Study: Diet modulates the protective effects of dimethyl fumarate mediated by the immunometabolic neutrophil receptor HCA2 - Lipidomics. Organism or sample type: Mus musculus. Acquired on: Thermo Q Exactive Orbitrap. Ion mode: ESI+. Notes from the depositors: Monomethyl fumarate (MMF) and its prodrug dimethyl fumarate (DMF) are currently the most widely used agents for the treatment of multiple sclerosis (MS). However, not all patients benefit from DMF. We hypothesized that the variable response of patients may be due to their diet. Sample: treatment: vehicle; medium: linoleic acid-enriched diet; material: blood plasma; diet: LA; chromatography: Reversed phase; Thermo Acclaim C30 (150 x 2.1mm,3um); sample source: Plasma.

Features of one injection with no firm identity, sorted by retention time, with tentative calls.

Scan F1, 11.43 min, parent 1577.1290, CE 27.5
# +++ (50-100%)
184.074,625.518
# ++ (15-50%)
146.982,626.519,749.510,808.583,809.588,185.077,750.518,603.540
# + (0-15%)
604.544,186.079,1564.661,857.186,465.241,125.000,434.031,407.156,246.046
Best ion formula, uncertain: C88H160N3O16P2+. This ion alone may not settle the call. Much of the strong signal is not assigned to this ion.

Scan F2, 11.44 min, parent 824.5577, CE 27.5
# +++ (50-100%)
184.074
# + (0-15%)
162.956 [C2H5KO4P+],86.097 [C5H12N+]
Probably PC 36:2, C44H84NO8P, as [M+K]+. This ion alone may not settle the call. Confidence 0.88. The spectrum may be mixed.

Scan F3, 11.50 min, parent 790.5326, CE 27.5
# +++ (50-100%)
184.074
# ++ (15-50%)
186.078,185.078
# + (0-15%)
649.520,164.009 [C2H8NNaO4P+],187.082,120.966,86.097 [C5H12N+],91.955
Best ion formula, uncertain: C43H78NNaO8P+. Confidence 0.77. The spectrum may be mixed.

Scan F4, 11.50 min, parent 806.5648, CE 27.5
# +++ (50-100%)
184.074 [C5H15NO4P+]
# ++ (15-50%)
146.982
# + (0-15%)
86.097 [C5H12N+],623.499,91.954,601.522
Ion C46H81NO8P+, likely [M+H]+ of C46H80NO8P; structure open. Confidence 0.87.

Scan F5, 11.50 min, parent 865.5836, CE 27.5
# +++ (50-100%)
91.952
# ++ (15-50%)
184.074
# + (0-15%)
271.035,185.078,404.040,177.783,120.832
Best ion formula, uncertain: C48H83NO10P+. What was isolated is the M+1 isotope of that ion.

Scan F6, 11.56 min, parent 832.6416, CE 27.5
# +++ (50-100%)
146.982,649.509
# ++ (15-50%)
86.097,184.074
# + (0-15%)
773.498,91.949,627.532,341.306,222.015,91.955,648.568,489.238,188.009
Probably SM 42:4;O2, C47H89N2O6P, as [M+Na]+. What was isolated is the M+1 isotope of that ion. Confidence 0.89. The spectrum may be mixed.

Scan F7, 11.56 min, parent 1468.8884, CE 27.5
# +++ (50-100%)
204.087 [C8H14NO5+]
# ++ (15-50%)
186.076 [C8H12NO4+],126.055 [C6H8NO2+],138.056 [C7H8NO2+],264.271 [C18H34N+],250.253 [C17H32N+],823.266,743.410,645.520,296.942,262.020 [C8H8NO9+]
Best ion formula, uncertain: C72H130N3O27+. Confidence 0.65.

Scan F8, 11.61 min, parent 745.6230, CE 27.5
# +++ (50-100%)
184.074 [C5H15NO4P+],604.540
# + (0-15%)
81.070 [C6H9+],95.086 [C7H11+],185.077,67.055 [C5H7+],71.086 [C5H11+],57.070 [C4H9+],109.102 [C8H13+],123.117 [C9H15+],97.102 [C7H13+],85.101 [C6H13+],83.086 [C6H11+],603.536,69.070,86.097,263.238
Ion C42H86N2O6P+, likely [M+H]+ of C42H85N2O6P; structure open. Confidence 0.79. The spectrum may be mixed.

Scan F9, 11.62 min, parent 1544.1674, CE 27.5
# +++ (50-100%)
184.074 [C5H15NO4P+]
# + (0-15%)
795.213,537.493,338.735,513.356,417.099,248.318,217.296
Best ion formula, uncertain: C86H165N2O16P2+.

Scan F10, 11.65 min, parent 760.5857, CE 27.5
# +++ (50-100%)
184.074 [C5H15NO4P+]
# + (0-15%)
86.097
Ion C42H83NO8P+, likely [M+H]+ of C42H82NO8P; structure open. Class: Glycerophospholipids. Confidence 0.89.

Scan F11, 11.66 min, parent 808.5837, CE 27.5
# +++ (50-100%)
146.982 [C2H5NaO4P+],625.519
# ++ (15-50%)
184.074,86.097 [C5H12N+],603.536
# + (0-15%)
749.512 [C41H75NaO8P+ loss of C3H9N],465.237 [C23H39NaO6P+],91.950,81.070,95.086,808.575,71.086
Ion C44H84NNaO8P+, likely [M+Na]+ of C44H84NO8P; structure open. Confidence 0.72.

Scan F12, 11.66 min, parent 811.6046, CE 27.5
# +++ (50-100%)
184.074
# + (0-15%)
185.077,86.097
Lipid PC 38:4 (C46H84NO8P, [M+H]+); chains and positions are not fixed. What was isolated is the M+1 isotope of that ion. Confidence 0.91.

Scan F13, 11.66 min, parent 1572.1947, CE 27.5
# +++ (50-100%)
184.074 [C5H15NO4P+]
# + (0-15%)
185.078,125.000
Probably PC 36:2, C44H84NO8P, as [2M+H]+. This ion alone may not settle the call. Confidence 0.89.

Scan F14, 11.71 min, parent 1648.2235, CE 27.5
# +++ (50-100%)
184.074 [C5H15NO4P+]
# + (0-15%)
651.534,652.537
Best ion formula, uncertain: C94H173N2O16P2+.

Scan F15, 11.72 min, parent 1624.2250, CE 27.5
# +++ (50-100%)
184.074 [C5H15NO4P+]
# + (0-15%)
812.620
Probably PC 38:3, C46H86NO8P, as [2M+H]+. This ion alone may not settle the call. Confidence 0.89.

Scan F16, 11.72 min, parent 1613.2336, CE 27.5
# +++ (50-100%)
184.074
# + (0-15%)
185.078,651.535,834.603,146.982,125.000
Best ion formula, uncertain: C90H172N3O16P2+.

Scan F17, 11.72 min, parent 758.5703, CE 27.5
# +++ (50-100%)
184.074 [C5H15NO4P+]
# + (0-15%)
86.097,91.953
Ion C42H81NO8P+, likely [M+H]+ of C42H80NO8P; structure open. Class: Glycerophospholipids. Confidence 0.74.

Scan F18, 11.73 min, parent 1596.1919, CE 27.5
# +++ (50-100%)
184.074 [C5H15NO4P+]
# + (0-15%)
651.539,916.867,398.318
Best ion formula, uncertain: C90H169N2O16P2+.

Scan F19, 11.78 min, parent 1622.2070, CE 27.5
# +++ (50-100%)
184.074
# + (0-15%)
146.982 [C2H5NaO4P+],651.534,652.534,198.089
Best ion formula, uncertain: C90H172N2NaO16P2+.
